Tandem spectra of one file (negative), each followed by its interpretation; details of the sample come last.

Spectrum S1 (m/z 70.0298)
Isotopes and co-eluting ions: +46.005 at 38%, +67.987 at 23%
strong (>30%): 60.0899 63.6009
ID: Composition C3H4NO-; not identified further. May be an in-source fragment. It comes off at 4.7 min. CE 30.

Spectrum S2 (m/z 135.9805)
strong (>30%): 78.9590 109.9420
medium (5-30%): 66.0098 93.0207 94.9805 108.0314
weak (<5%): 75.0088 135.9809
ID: Reads as inorganic or metal-containing ion. The spectrum may be mixed. It comes off at 4.7 min. CE 30.

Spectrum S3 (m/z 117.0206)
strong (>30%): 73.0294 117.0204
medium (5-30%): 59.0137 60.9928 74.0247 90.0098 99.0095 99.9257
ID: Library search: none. No formula scored well. Losses from the precursor: HCN to 90.0098. Small ions: 73.0294 C3H5O2-, 59.0137 C2H3O2-. The spectrum may be mixed. It comes off at 4.8 min. CE 30.

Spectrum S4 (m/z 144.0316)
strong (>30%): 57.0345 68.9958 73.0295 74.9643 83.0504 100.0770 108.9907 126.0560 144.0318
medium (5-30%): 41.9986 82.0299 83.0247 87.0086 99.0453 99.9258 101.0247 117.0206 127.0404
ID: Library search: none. No formula scored well. Small ions: 101.0247 C4H5O3-, 87.0086 C3H3O3-, 83.0247 C3H3N2O-, 82.0299 C4H4NO-, 73.0295 C3H5O2-, 57.0345 C3H5O-. The spectrum may be mixed. It comes off at 4.8 min. CE 30.

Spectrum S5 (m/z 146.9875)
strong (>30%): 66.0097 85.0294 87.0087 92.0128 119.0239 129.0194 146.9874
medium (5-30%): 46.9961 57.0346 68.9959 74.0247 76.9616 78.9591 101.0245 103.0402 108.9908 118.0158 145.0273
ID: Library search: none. No formula scored well. Small ions: 87.0087 C3H3O3-. The spectrum may be mixed. It comes off at 4.8 min. CE 30.

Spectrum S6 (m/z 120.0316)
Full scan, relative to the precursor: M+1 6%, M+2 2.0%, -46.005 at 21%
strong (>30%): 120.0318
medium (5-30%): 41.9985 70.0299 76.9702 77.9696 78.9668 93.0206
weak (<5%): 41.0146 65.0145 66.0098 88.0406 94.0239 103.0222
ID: Composition C4H2N5-; not identified further. It comes off at 4.8 min. CE 30.

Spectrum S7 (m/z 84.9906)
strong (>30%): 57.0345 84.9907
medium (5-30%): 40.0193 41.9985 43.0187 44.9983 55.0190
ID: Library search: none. No formula scored well. The spectrum may be mixed. It comes off at 4.8 min. CE 30.

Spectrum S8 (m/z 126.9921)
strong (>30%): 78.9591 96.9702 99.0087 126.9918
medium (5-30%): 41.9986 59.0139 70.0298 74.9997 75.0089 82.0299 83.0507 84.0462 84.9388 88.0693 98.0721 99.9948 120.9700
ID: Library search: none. No formula scored well. It comes off at 4.8 min. CE 30.

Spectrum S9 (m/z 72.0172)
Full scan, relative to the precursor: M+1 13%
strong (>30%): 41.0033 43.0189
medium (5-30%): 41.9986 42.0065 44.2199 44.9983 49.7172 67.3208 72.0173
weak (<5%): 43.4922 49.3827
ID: [M-H]- of C3H4O2; best candidate, uncertain: Acrylic acid, C=CC(=O)O. The selected precursor is its M+1 isotope peak. It comes off at 4.8 min. CE 30.

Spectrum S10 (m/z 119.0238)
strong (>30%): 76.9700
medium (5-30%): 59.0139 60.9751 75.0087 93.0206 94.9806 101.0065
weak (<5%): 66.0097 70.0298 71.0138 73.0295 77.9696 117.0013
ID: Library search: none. No formula scored well. Small ions: 75.0087 C2H3O3-, 59.0139 C2H3O2-. The spectrum may be mixed. It comes off at 4.8 min. CE 30.

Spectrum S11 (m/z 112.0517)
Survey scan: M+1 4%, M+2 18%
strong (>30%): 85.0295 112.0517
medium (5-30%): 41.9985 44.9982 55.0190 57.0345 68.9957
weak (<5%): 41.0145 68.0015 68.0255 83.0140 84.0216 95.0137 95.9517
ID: C4H6N3O-; most likely C4H7N3O as [M-H]-. No structure assigned. It comes off at 4.8 min. CE 30.

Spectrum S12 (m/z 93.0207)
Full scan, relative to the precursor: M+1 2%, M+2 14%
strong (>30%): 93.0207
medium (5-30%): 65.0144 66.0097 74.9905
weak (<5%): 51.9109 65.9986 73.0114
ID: C3HN4-; most likely C3H2N4 as [M-H]-. No structure assigned. It comes off at 4.8 min. CE 30.

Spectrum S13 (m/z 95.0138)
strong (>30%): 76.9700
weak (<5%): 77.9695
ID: Composition C5H3O2-; not identified further. This ion alone may not settle the call. The spectrum may be mixed. It comes off at 4.9 min. CE 30.

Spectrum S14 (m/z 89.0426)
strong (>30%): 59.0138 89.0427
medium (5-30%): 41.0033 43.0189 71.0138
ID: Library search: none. No formula scored well. The spectrum may be mixed. It comes off at 4.9 min. CE 30.

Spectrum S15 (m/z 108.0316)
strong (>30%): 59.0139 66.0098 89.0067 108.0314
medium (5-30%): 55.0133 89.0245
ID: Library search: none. No formula scored well. Small ions: 59.0139 C2H3O2-. It comes off at 4.9 min. CE 30.

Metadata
Instrument: Thermo Orbitrap Exploris 120
Run type: pooled QC
Sample metadata: material: Tumor cells; chromatography: HILIC; ACQUITY UPLC BEH Amide (150 x 2.1 mm, 1.7 μm)
Data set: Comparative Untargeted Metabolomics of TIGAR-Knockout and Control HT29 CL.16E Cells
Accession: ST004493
